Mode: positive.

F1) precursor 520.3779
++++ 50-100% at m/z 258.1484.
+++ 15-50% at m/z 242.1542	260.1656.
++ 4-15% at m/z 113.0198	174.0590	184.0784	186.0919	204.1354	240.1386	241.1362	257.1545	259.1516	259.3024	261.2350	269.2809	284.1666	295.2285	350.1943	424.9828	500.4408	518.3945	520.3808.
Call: Ion formula probably C32H51NNaO3+. Another ion of the same compound would help confirm this. Retention time: 10.6 min.
Assigned peaks: m/z 520.3808 precursor; m/z 260.1656 C16H22NO2+; m/z 258.1484 C16H20NO2+; m/z 257.1545 C17H21O2+; m/z 242.1542 C16H20NO+; m/z 240.1386 C16H18NO+; m/z 204.1354 C11H19NNaO+; m/z 186.0919 C12H12NO+; m/z 113.0198 C3H6NaO3+

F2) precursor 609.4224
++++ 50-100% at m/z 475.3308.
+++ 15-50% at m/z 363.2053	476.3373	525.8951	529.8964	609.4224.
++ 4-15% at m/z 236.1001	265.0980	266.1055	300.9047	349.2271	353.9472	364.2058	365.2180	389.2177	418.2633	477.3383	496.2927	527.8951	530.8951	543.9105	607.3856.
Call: Likely formula C37H56N2O5 ([M+H]+, ion C37H57N2O5+). Class: Anthracenes. Retention time: 10.7 min.
Assigned peaks: m/z 609.4224 precursor; m/z 476.3373 C28H46NO5+; m/z 475.3308 C31H43N2O2+; m/z 363.2053 C23H27N2O2+; m/z 349.2271 C23H29N2O+; m/z 265.0980 C16H13N2O2+

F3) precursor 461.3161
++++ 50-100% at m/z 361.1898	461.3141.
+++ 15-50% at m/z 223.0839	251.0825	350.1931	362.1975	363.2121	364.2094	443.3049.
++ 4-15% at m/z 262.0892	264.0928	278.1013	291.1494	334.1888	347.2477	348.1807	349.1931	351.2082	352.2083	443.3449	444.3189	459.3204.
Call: Likely formula C30H40N2O2 ([M+H]+, ion C30H41N2O2+). This scan alone may not settle the call. Retention time: 10.8 min.
Assigned peaks: m/z 461.3141 precursor; m/z 443.3049 C30H39N2O+ (loss of H2O); m/z 362.1975 C23H26N2O2+•; m/z 361.1898 C23H25N2O2+; m/z 348.1807 C22H24N2O2+•; m/z 347.2477 C24H31N2+; m/z 291.1494 C19H19N2O+; m/z 251.0825 C15H11N2O2+

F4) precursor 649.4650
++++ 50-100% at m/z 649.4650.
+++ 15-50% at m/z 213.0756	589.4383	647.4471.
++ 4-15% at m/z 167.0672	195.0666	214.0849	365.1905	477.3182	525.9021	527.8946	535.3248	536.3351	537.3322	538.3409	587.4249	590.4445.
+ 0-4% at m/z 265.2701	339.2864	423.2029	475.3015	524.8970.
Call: Not annotated. Retention time: 10.8 min.

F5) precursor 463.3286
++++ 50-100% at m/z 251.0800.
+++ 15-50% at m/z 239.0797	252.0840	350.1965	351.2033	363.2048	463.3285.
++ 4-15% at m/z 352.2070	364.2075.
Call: Tentatively 1,4-bis(octylamino)anthracene-9,10-dione, CCCCCCCCNc1ccc(NCCCCCCCC)c2c1C(=O)c1ccccc1C2=O or a related isomer (C30H42N2O2, [M+H]+). Class: Anthracenes. Retention time: 10.9 min.
Assigned peaks: m/z 463.3285 precursor; m/z 363.2048 C23H27N2O2+; m/z 350.1965 C22H26N2O2+•; m/z 251.0800 C15H11N2O2+; m/z 239.0797 C14H11N2O2+
Chance of each structure for C30H42N2O2 [M+H]+: 1,4-bis(octylamino)anthracene-9,10-dione, CCCCCCCCNc1ccc(NCCCCCCCC)c2c1C(=O)c1ccccc1C2=O 26%; 1,4-bis(2-ethylhexylamino)anthracene-9,10-dione, CCCCC(CC)CNc1ccc(NCC(CC)CCCC)c2c1C(=O)c1ccccc1C2=O 26%; not listed 48%

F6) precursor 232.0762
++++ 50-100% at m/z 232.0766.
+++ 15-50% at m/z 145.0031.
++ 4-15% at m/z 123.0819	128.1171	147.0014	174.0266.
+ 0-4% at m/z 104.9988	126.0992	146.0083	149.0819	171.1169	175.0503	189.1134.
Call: Unassigned. Retention time: 12.6 min.

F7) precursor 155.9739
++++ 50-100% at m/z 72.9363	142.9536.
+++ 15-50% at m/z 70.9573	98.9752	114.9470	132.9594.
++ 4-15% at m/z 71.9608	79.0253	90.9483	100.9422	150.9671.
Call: Likely inorganic or metal-containing ion. Retention time: 14.9 min.

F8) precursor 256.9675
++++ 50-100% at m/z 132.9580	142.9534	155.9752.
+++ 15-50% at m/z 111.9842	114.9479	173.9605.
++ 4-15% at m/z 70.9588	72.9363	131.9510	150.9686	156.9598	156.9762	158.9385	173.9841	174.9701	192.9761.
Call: Likely inorganic or metal-containing ion. Retention time: 15.1 min.

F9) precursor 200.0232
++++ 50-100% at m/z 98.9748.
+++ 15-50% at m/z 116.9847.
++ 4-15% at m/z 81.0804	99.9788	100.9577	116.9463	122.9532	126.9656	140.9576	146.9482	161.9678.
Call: Likely inorganic or metal-containing ion. Retention time: 16.0 min.

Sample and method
Species: Pseudomonas aeruginosa
Acquired on: impact
Study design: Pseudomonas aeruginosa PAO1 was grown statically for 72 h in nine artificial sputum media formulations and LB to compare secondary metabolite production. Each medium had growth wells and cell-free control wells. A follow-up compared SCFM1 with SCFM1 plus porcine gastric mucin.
Porcine gastric mucin % w/v: 0.5
Time: 72 h
Setting: static 24-well plate, 37 C
Medium: Winstanley artificial sputum medium
Strain: PAO1
Title: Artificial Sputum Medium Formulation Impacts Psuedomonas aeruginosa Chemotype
Tags: artificial sputum medium, ASM, Biofilm
Accession: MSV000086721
